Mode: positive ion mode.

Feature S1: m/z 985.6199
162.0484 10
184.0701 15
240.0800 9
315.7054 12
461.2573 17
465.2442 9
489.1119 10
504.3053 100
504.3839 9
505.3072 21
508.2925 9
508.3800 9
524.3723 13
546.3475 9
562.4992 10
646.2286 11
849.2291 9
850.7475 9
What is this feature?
Best ion formula, uncertain: C46H96N2NaO14P2+. This scan alone may not settle the call. Confidence 0.69. It comes off at 7.4 min.
Peak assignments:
240.0800 C18H10N+
562.4992 C32H68NO6+
646.2286 C23H47NNaO14P2+

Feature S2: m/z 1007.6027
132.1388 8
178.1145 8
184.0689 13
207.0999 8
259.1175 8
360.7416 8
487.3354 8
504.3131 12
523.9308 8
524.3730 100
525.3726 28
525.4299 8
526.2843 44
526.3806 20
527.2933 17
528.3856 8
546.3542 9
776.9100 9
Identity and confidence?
By mass alone: 132.1388 C7H18NO+. Formula: undetermined. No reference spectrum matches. It comes off at 7.4 min.

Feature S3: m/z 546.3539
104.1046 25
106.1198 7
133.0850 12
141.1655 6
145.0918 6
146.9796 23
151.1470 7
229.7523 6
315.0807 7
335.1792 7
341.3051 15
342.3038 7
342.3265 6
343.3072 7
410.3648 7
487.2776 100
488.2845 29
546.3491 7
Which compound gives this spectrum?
Probably LPC 18:0, C26H54NO7P, as [M+Na]+. Confidence 0.80. It comes off at 7.4 min.
Peak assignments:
151.1470 C11H19+
341.3051 C21H41O3+
487.2776 C23H45NaO7P+ (loss of C3H9N)
546.3491 C26H54NNaO7P+ (precursor)

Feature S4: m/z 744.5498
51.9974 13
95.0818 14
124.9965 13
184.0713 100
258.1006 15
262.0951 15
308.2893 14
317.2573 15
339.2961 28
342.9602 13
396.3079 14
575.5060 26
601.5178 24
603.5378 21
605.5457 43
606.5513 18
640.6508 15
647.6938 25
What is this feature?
Best ion formula, uncertain: C41H79NO8P+. It comes off at 7.5 min.

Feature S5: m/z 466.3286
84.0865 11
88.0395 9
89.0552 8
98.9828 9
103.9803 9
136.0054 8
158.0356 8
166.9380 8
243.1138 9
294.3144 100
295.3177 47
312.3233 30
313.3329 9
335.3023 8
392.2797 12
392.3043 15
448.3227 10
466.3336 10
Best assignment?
Tentatively the lipid LPE O-18:1 (C23H48NO6P, [M+H]+). Confidence 0.58. It comes off at 7.6 min.
Peak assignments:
88.0395 C3H6NO2+
98.9828 H4O4P+
294.3144 C20H40N+
312.3233 C20H42NO+

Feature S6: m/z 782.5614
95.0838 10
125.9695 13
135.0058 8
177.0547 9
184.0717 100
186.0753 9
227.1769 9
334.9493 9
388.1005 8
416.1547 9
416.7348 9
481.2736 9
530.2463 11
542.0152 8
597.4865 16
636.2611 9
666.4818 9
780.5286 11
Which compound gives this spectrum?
Best ion formula, uncertain: C44H81NO8P+. This scan alone may not settle the call. Confidence 0.67. It comes off at 7.6 min.
Peak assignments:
95.0838 C7H11+
177.0547 C10H9O3+
227.1769 C17H23+
481.2736 C26H42O6P+
666.4818 C38H69NO6P+

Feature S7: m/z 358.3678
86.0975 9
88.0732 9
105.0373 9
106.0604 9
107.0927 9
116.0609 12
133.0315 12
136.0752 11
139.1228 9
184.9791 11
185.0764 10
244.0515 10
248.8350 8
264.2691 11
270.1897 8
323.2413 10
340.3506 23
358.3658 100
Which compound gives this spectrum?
Best ion formula, uncertain: C22H48NO2+. This scan alone may not settle the call. It comes off at 7.6 min.

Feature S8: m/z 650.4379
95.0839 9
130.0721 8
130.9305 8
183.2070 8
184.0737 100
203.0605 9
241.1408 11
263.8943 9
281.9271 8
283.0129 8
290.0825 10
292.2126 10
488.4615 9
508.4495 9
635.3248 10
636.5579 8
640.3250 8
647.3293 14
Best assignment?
Tentatively the lipid PC 25:1;O (C33H64NO9P, [M+H]+). Confidence 0.65. It comes off at 7.8 min.
Peak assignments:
95.0839 C7H11+
241.1408 C13H21O4+
292.2126 C14H30NO5+

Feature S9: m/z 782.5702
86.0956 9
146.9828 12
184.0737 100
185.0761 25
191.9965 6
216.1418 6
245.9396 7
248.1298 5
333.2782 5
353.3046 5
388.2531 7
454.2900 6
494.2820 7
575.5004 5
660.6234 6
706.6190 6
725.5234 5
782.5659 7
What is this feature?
Probably PC 36:4, C44H80NO8P, as [M+H]+. Confidence 0.90. It comes off at 7.8 min.
Peak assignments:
86.0956 C5H12N+
146.9828 C4H4O4P+
333.2782 C22H37O2+
353.3046 C22H41O3+
454.2900 C21H45NO7P+
494.2820 C23H45NO8P+
575.5004 C37H67O4+
782.5659 C44H81NO8P+ (precursor)

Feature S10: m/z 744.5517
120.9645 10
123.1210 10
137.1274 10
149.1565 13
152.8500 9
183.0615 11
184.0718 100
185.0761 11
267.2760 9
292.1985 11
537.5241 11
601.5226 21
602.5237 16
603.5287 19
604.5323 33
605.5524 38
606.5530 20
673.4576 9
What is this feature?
Best ion formula, uncertain: C41H79NO8P+. Likely class: Glycerophospholipids. Confidence 0.75. It comes off at 7.9 min.
Peak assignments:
537.5241 C35H69O3+
602.5237 C35H73NO4P+
603.5287 C39H71O4+
605.5524 C39H73O4+

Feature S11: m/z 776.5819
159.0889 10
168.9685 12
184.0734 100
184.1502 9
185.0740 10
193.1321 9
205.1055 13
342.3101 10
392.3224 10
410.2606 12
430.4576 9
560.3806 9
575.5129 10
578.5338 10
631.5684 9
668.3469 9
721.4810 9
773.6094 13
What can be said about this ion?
Tentatively the lipid PC 34:1;O (C42H82NO9P, [M+H]+). This scan alone may not settle the call. Confidence 0.68. It comes off at 7.9 min.
Peak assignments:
205.1055 C9H17O5+
631.5684 C41H75O4+

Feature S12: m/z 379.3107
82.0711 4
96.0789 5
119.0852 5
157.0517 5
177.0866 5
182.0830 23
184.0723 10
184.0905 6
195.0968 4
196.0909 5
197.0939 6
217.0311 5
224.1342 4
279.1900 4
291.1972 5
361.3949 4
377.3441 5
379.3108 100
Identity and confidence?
By mass alone: 119.0852 C9H11+. Formula: undetermined. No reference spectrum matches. It comes off at 8.0 min.

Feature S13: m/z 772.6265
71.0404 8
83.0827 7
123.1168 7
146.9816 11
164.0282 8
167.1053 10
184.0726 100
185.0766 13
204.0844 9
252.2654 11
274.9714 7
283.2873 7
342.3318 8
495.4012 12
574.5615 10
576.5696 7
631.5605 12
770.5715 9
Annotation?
Probably PC O-36:2, C44H86NO7P, as [M+H]+. This scan alone may not settle the call. Confidence 0.71. It comes off at 8.1 min.
Peak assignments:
123.1168 C9H15+
167.1053 C10H15O2+
576.5696 C38H74NO2+

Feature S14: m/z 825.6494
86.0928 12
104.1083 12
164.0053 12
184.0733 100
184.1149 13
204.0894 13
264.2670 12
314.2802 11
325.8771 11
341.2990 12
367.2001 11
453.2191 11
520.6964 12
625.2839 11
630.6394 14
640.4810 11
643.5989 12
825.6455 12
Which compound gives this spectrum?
Best ion formula, uncertain: C47H90N2O7P+. Confidence 0.74. It comes off at 8.1 min.
Peak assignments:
264.2670 C18H34N+
825.6455 C47H90N2O7P+ (precursor)

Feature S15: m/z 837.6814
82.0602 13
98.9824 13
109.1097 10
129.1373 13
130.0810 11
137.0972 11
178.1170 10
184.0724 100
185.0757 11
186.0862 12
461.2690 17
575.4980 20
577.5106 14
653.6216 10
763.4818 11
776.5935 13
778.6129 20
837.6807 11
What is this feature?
Tentatively the lipid SM 44:4;O2 (C49H93N2O6P, [M+H]+). This scan alone may not settle the call. Confidence 0.59. It comes off at 8.1 min.
Peak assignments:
129.1373 C7H17N2+
778.6129 C46H85NO6P+ (loss of C3H9N)
837.6807 C49H94N2O6P+ (precursor)

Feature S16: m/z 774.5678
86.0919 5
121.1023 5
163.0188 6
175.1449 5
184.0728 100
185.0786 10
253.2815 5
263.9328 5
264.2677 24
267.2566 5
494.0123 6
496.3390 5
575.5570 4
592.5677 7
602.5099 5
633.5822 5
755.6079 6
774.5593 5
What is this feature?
Tentatively the lipid PC 34:2;O (C42H80NO9P, [M+H]+). Confidence 0.58. It comes off at 8.4 min.
Peak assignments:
264.2677 C18H34N+
496.3390 C24H51NO7P+
592.5677 C38H74NO3+
602.5099 C38H68NO4+
633.5822 C41H77O4+
774.5593 C42H81NO9P+ (precursor)

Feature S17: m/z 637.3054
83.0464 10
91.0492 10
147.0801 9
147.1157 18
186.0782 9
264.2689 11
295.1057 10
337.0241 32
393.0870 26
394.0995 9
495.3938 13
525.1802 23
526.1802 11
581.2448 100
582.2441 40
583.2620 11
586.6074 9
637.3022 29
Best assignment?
Losses from the precursor: C4H8 to 581.2448. Formula: undetermined. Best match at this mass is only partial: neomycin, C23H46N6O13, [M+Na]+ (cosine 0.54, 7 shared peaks). It comes off at 8.6 min.

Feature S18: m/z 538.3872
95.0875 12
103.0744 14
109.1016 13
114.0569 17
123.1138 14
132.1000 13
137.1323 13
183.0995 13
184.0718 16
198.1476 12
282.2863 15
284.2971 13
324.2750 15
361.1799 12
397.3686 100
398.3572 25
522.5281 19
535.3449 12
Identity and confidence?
Best ion formula, uncertain: C27H57NO7P+. It comes off at 8.7 min.

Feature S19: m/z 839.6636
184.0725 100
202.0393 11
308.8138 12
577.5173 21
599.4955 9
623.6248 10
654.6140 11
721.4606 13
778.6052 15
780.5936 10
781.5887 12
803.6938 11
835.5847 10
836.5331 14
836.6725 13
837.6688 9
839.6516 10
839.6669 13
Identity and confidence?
Probably PC O-40:5, C48H88NO7P, as [M+NH4]+. Confidence 0.75. It comes off at 8.7 min.
Peak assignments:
654.6140 C44H80NO2+
778.6052 C46H85NO6P+ (loss of C2H7NO)
780.5936 C45H83NO7P+ (loss of C3H9N)
781.5887 C44H82N2O7P+ (loss of C4H10)
839.6516 C48H92N2O7P+ (precursor)
839.6669 C48H92N2O7P+ (precursor)

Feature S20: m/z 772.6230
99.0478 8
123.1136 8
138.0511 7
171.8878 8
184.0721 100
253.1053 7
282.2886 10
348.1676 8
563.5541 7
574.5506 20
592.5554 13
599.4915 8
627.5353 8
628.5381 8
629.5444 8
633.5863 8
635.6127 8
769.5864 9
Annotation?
Probably PC O-36:2, C44H86NO7P, as [M+H]+. Confidence 0.85. It comes off at 8.7 min.
Peak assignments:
563.5541 C41H71+
627.5353 C41H71O4+
628.5381 C37H75NO4P+

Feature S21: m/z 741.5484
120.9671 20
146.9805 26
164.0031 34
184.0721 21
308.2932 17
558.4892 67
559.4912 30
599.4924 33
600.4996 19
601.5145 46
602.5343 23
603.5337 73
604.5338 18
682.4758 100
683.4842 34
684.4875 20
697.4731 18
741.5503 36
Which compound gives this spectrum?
Tentatively the lipid SM 34:1;O3 (C39H79N2O7P, [M+Na]+). Confidence 0.58. It comes off at 8.9 min.
Peak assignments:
120.9671 C2H2O4P+
558.4892 C36H64NO3+
600.4996 C38H66NO4+
682.4758 C36H70NNaO7P+ (loss of C3H9N)
684.4875 C36H72NNaO7P+ (loss of C3H7N)
741.5503 C39H79N2NaO7P+ (precursor)

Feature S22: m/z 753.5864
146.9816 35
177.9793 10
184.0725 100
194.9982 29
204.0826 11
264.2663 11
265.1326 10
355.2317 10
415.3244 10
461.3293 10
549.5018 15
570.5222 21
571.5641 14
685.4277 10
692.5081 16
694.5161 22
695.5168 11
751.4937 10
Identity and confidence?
Best ion formula, uncertain: C43H82N2O6P+. This scan alone may not settle the call. Confidence 0.72. It comes off at 9.0 min.
Peak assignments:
264.2663 C18H34N+
570.5222 C38H68NO2+
694.5161 C40H73NO6P+ (loss of C3H9N)

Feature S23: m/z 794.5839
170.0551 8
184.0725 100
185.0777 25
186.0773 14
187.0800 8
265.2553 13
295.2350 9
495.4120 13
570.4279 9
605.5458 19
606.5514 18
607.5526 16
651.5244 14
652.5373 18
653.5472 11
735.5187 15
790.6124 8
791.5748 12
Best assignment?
Best ion formula, uncertain: C42H85NO10P+. This scan alone may not settle the call. Confidence 0.72. It comes off at 9.1 min.
Peak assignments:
495.4120 C27H60O5P+
605.5458 C39H73O4+
606.5514 C35H77NO4P+
653.5472 C36H78O7P+
735.5187 C39H76O10P+ (loss of C3H9N)

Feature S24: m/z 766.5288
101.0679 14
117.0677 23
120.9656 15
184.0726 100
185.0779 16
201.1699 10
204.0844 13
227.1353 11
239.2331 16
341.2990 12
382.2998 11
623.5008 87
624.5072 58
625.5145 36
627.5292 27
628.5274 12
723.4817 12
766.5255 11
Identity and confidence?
Formula: undetermined. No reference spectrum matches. It comes off at 9.2 min.

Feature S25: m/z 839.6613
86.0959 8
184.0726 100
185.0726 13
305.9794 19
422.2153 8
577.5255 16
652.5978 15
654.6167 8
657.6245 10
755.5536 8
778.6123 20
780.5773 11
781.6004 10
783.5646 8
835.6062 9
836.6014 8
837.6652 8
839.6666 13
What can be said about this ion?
Probably PC O-40:5, C48H88NO7P, as [M+NH4]+. Confidence 0.75. It comes off at 9.4 min.
Peak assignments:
86.0959 C5H12N+
652.5978 C44H78NO2+
654.6167 C44H80NO2+
778.6123 C46H85NO6P+ (loss of C2H7NO)
839.6666 C48H92N2O7P+ (precursor)

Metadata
Species named by the depositors: Homo sapiens
Acquired on: maXis
Preparation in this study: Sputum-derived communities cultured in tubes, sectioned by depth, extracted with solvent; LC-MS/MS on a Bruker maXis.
This injection: material: sputum culture section
Data set: 3D WinCF Tubes
